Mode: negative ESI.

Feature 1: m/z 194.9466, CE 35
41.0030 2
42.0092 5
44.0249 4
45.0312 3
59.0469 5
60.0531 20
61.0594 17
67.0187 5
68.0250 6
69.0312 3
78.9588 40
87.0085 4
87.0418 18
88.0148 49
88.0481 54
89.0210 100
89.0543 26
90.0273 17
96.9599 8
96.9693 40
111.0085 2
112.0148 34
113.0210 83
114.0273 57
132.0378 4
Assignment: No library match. Formula: undetermined. Precursor loses H3PO4 to 96.9693. The spectrum may be mixed. Elutes at 786 s.

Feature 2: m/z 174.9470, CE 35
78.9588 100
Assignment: Reads as inorganic or metal-containing ion. This scan alone may not settle the call. Estimated probability 0.78. Elutes at 784 s.

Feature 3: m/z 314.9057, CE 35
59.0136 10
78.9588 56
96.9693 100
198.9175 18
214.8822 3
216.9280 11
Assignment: Reads as inorganic or metal-containing ion. Estimated probability 0.80. Elutes at 786 s.

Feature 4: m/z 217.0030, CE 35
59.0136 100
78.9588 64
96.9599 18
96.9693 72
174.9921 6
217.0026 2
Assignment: Reads as inorganic or metal-containing ion. This scan alone may not settle the call. Estimated probability 0.78. Elutes at 783 s.

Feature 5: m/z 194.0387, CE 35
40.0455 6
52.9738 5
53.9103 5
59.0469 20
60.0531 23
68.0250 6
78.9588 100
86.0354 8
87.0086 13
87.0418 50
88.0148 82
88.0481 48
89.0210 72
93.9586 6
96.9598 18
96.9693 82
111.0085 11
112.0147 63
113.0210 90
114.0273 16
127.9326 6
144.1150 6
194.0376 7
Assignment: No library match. Formula: undetermined. Low-mass fragments fit 68.0250 C2H2N3-. Elutes at 785 s.

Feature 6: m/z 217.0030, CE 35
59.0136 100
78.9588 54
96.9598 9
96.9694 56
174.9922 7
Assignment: Reads as inorganic or metal-containing ion. Estimated probability 0.80. Elutes at 788 s.

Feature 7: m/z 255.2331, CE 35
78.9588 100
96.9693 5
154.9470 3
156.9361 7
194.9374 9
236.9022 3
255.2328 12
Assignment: Tentative composition C16H31O2-. Some main peaks are unassigned, so the spectrum may be mixed. The spectrum may be mixed. Elutes at 787 s.

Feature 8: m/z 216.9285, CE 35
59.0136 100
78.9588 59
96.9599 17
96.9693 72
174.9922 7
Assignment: Reads as inorganic or metal-containing ion. This scan alone may not settle the call. Estimated probability 0.78. The spectrum may be mixed. Elutes at 784 s.

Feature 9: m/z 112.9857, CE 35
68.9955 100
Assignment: Likely Trifluoroacetic acid, O=C(O)C(F)(F)F (C2HF3O2, [M-H]-). Likely class: Carboxylic acids and derivatives. This scan alone may not settle the call. Estimated probability 0.78. Elutes at 787 s.
Peak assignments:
  68.9955 = CF3-
Structure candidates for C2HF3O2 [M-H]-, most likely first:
  Trifluoroacetic acid, O=C(O)C(F)(F)F: 0.78
  none of these: 0.22

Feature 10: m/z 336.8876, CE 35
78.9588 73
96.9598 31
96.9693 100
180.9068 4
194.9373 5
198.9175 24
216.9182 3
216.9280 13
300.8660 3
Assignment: Reads as inorganic or metal-containing ion. Estimated probability 0.80. Elutes at 782 s.

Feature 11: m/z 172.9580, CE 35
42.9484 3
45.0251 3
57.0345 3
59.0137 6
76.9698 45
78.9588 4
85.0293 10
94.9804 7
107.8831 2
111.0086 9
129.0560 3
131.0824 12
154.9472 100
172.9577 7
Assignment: Reads as inorganic or metal-containing ion. Estimated probability 0.80. Elutes at 783 s.

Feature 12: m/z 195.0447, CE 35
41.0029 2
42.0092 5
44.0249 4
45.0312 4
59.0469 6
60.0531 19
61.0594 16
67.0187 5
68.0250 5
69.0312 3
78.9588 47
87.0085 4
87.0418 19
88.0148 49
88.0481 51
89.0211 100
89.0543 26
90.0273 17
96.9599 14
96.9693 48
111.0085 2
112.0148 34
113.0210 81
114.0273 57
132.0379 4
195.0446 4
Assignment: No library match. Formula: undetermined. Low-mass fragments fit 68.0250 C2H2N3-. Elutes at 782 s.

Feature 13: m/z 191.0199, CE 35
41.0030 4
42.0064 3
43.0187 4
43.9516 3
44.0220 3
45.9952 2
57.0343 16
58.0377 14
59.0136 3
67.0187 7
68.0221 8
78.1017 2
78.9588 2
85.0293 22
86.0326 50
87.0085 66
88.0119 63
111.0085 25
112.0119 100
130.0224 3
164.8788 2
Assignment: Composition C6H7O7-; not identified further. Some main peaks are unassigned, so the spectrum may be mixed. Elutes at 783 s.

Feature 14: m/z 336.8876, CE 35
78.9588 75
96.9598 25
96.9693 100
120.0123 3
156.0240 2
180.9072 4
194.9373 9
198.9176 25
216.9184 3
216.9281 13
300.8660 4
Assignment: Reads as inorganic or metal-containing ion. Estimated probability 0.80. Elutes at 786 s.

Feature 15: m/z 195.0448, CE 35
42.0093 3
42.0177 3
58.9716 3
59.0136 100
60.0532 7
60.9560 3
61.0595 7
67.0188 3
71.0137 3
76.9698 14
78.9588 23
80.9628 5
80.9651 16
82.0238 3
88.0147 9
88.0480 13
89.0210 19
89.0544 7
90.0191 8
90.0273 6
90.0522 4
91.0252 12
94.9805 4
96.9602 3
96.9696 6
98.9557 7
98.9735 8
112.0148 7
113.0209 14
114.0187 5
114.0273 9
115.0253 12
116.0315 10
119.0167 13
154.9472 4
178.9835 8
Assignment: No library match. Tentative formulas, best first: C5H11N2O4S- (score 0.14, explains 33%). Low-mass fragments fit 59.0136 C2H3O2-. Elutes at 784 s.

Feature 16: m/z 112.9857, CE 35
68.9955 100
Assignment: Likely Trifluoroacetic acid, O=C(O)C(F)(F)F (C2HF3O2, [M-H]-). Likely class: Carboxylic acids and derivatives. Estimated probability 0.82. Elutes at 783 s.
Peak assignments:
  68.9955 = CF3-
Structure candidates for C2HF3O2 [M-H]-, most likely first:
  Trifluoroacetic acid, O=C(O)C(F)(F)F: 0.82
  none of these: 0.18

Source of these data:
Source: Homo sapiens
Instrument: Thermo Orbitrap Fusion Lumos Tribrid
Preparation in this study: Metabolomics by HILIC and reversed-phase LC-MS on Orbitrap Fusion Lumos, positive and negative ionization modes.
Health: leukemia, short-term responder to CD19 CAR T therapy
Material: CAR-T cells
Method: HILIC negative mode
Treatment: rapamycin (mTOR inhibitor)
Title: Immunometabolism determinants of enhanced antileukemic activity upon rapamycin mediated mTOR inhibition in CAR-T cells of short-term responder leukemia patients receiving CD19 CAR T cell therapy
